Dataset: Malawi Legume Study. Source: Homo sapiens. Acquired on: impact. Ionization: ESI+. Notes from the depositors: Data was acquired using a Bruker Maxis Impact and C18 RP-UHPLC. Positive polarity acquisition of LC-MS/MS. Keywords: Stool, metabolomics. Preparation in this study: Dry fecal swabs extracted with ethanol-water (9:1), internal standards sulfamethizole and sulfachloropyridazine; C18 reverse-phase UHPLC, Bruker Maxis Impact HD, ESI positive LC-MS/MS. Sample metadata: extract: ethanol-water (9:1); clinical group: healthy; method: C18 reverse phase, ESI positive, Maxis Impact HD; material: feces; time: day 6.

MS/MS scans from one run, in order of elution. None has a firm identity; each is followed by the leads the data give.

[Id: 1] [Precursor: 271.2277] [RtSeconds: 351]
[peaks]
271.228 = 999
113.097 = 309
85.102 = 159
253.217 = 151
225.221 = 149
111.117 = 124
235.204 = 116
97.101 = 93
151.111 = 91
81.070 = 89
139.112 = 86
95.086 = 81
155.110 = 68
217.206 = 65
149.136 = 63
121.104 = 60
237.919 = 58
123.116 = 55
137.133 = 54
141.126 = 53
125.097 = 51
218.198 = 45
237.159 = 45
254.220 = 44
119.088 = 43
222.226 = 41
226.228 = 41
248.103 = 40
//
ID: The ion is C16H31O3+.

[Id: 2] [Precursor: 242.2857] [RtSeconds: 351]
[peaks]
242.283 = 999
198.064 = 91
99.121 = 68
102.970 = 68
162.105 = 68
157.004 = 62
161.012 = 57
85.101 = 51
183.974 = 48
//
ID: The ion is C16H36N+. This scan alone may not settle the call.

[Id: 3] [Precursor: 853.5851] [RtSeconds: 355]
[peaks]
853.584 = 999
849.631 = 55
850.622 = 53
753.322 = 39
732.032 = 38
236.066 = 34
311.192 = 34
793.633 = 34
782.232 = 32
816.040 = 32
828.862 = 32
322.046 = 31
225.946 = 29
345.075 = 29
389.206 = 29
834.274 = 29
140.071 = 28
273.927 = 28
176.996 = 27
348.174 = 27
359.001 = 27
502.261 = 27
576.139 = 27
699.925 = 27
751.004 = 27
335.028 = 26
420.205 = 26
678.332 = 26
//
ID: Best ion formula, uncertain: C42H86NaO15+. Another ion of the same compound would help confirm this.

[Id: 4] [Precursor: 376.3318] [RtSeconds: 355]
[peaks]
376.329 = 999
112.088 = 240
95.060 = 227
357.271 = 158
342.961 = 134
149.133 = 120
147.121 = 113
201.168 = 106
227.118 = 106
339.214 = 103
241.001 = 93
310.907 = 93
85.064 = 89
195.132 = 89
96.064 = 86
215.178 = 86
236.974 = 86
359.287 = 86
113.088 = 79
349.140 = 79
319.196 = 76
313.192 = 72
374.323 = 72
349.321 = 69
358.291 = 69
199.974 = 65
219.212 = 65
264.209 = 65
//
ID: Precursor loses HCN to 349.321. Low-mass fragments fit 95.060 C5H7N2+.

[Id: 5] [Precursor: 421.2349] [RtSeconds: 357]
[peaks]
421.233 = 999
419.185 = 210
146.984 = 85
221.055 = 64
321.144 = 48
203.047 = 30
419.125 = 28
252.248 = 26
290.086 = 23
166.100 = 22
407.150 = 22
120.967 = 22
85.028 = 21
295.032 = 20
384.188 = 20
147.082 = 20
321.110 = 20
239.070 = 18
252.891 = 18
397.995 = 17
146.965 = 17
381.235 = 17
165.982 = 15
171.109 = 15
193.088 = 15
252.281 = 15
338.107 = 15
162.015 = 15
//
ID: Best ion formula, uncertain: C18H39NaO7P+.

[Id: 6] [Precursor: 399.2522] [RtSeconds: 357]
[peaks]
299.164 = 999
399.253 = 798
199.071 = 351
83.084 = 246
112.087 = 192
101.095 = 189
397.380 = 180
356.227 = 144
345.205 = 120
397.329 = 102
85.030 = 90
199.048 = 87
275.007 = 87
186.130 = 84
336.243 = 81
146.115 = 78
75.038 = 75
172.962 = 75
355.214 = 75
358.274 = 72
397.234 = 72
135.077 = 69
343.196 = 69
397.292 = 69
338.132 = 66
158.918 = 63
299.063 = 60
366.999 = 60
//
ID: Best ion formula, uncertain: C18H40O7P+.

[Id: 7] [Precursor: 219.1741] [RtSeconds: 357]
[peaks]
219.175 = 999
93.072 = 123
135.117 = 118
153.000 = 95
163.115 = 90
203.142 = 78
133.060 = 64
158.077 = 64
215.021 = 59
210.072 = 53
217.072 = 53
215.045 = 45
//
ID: The ion is C15H23O+. This scan alone may not settle the call.

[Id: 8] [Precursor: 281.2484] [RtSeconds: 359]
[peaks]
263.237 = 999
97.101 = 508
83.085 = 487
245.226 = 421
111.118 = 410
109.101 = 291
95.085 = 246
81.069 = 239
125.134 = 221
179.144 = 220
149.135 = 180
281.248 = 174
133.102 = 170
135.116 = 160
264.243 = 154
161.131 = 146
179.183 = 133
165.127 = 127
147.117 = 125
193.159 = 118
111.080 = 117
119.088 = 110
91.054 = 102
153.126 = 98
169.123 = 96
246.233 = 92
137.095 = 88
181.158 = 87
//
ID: C18H33O2+; most likely C18H32O2 as [M+H]+. No structure assigned. Class: Fatty Acyls.
Annotated peaks: 281.248 C18H33O2+ (precursor); 263.237 C18H31O+ (H2O lost); 245.226 C18H29+ (2 H2O lost); 193.159 C13H21O+ (C5H12O lost); 179.144 C12H19O+; 169.123 C10H17O2+; 165.127 C11H17O+; 147.117 C11H15+; 135.116 C10H15+; 111.118 C8H15+; 111.080 C7H11O+; 109.101 C8H13+; 97.101 C7H13+; 95.085 C7H11+; 91.054 C7H7+; 83.085 C6H11+; 81.069 C6H9+

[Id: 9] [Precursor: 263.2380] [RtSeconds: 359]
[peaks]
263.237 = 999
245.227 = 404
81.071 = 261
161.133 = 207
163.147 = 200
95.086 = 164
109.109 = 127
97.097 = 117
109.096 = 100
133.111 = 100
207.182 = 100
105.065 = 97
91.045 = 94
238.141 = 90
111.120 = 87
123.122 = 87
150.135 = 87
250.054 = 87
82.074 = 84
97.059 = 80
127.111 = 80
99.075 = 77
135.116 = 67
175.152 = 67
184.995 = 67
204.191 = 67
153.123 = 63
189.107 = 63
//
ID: The ion is C18H31O+.

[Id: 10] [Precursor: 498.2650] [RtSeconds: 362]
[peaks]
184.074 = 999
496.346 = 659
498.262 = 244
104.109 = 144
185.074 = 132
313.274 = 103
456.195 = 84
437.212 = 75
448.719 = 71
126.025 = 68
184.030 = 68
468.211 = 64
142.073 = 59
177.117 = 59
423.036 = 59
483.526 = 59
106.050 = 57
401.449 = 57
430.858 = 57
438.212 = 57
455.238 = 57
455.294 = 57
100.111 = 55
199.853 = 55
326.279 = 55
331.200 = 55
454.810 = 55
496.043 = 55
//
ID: Low-mass fragments fit 106.050 C3H8NO3+, 100.111 C6H14N+.

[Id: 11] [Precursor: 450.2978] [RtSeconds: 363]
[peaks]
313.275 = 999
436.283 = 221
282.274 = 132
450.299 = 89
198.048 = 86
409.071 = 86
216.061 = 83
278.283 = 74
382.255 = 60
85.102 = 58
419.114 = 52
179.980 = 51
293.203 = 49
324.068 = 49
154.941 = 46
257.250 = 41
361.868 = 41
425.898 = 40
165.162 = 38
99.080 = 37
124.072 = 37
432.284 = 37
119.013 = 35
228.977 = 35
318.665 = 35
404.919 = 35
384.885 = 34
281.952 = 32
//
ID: Tentatively the lipid LPE O-17:2 (C22H44NO6P, [M+H]+). This scan alone may not settle the call.
Annotated peaks: 450.299 C22H45NO6P+ (precursor); 436.283 C21H43NO6P+ (CH2 lost); 313.275 C19H37O3+; 85.102 C6H13+

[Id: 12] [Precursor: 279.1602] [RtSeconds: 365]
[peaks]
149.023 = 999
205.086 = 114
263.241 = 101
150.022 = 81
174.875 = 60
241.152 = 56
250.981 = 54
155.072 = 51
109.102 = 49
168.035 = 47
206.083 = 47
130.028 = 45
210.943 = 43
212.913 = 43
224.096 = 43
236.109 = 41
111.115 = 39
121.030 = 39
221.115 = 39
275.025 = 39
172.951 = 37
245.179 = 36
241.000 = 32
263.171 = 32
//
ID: [M+H]+ of C16H22O4; a weak lead is Dibutyl phthalate, CCCCOC(=O)c1ccccc1C(=O)OCCCC or something close to it. Class: Benzene and substituted derivatives.
Ranked candidates for C16H22O4 [M+H]+: Dibutyl phthalate, CCCCOC(=O)c1ccccc1C(=O)OCCCC 22%; Butyl isobutyl phthalate, CCCCOC(=O)c1ccccc1C(=O)OCC(C)C 7%; Diisobutyl phthalate, CC(C)COC(=O)c1ccccc1C(=O)OCC(C)C 4%; Octyl hydrogen phthalate, CCCCCCCCOC(=O)c1ccccc1C(=O)O 4%; something else 63%
Annotated peaks: 205.086 C12H13O3+ (C4H10O lost); 149.023 C8H5O3+; 109.102 C8H13+

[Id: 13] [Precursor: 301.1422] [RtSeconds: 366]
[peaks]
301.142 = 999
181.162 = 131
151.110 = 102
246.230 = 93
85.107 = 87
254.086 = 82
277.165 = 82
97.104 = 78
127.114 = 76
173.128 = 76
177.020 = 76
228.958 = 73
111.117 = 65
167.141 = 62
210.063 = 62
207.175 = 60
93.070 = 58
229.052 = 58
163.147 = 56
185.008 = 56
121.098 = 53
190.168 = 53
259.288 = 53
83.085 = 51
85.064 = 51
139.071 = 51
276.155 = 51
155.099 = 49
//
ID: Best ion formula, uncertain: C16H22NaO4+. This scan alone may not settle the call.

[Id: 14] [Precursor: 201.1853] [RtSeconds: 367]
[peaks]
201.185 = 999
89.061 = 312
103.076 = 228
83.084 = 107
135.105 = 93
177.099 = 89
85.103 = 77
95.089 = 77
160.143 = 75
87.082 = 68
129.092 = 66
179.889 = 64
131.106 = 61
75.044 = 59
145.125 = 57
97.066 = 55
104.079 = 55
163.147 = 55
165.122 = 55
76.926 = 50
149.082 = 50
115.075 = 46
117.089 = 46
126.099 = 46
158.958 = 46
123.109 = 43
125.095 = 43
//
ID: The ion is C12H25O2+.

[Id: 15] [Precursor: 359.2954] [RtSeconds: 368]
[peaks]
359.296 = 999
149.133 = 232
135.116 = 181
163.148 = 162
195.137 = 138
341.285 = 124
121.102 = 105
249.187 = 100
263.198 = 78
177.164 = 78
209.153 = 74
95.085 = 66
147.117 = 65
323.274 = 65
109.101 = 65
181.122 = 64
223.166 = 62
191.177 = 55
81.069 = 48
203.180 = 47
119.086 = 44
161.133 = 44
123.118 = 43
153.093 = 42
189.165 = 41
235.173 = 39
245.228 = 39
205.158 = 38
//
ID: [M+H-H2O]+ of C24H40O3; best candidate, uncertain: Lithocholic acid, CC(CCC(=O)O)C1CCC2C3CCC4CC(O)CCC4(C)C3CCC12C. Class: Steroids and steroid derivatives.
Ranked candidates for C24H40O3 [M+H-H2O]+: Lithocholic acid, CC(CCC(=O)O)C1CCC2C3CCC4CC(O)CCC4(C)C3CCC12C 52%; CC(CCC(=O)O)C1CCC2C3CCC4(O)CCCCC4(C)C3CCC12C 4%; CC(CCC(=O)O)C1CCC2C3CCC4CCCC(O)C4(C)C3CCC12C 4%; something else 40%
Annotated peaks: 359.296 C24H39O2+ (precursor); 341.285 C24H37O+ (H2O lost); 323.274 C24H35+ (2 H2O lost); 203.180 C15H23+; 181.122 C11H17O2+; 177.164 C13H21+; 163.148 C12H19+; 161.133 C12H17+; 149.133 C11H17+; 147.117 C11H15+; 121.102 C9H13+; 119.086 C9H11+; 109.101 C8H13+; 95.085 C7H11+; 81.069 C6H9+

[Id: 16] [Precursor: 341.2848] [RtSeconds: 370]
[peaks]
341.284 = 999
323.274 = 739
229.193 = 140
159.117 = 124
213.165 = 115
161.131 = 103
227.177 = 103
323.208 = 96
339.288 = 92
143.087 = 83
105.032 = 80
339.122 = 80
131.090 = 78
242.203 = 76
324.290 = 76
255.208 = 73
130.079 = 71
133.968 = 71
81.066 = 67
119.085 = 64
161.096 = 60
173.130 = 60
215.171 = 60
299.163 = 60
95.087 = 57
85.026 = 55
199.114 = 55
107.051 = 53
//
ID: The ion is C24H37O+.

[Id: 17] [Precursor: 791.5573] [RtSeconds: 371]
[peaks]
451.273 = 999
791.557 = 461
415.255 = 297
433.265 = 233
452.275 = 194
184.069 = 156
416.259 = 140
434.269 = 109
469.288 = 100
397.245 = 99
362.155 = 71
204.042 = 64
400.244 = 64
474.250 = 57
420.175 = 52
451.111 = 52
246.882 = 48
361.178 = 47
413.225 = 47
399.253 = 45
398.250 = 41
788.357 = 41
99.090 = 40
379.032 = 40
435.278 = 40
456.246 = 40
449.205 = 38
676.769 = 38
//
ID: Best ion formula, uncertain: C44H81NaO8P+. Another ion of the same compound would help confirm this.

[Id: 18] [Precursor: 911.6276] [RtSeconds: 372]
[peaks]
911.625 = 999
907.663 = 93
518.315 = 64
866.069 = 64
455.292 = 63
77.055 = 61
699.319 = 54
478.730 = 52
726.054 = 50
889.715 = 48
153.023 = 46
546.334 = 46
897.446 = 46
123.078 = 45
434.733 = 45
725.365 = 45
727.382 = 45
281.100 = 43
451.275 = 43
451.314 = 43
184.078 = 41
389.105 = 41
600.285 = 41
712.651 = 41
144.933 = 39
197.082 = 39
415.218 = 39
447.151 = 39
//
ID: The ion is C45H92NaO16+. Another ion of the same compound would help confirm this.

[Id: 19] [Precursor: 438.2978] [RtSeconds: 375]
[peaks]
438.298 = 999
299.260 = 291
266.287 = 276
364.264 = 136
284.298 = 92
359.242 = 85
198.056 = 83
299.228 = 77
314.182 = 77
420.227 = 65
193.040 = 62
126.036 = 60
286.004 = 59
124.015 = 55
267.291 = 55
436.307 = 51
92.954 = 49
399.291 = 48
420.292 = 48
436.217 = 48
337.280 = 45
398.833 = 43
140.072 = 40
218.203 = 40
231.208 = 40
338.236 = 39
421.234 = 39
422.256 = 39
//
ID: Best ion formula, uncertain: C21H45NO6P+.
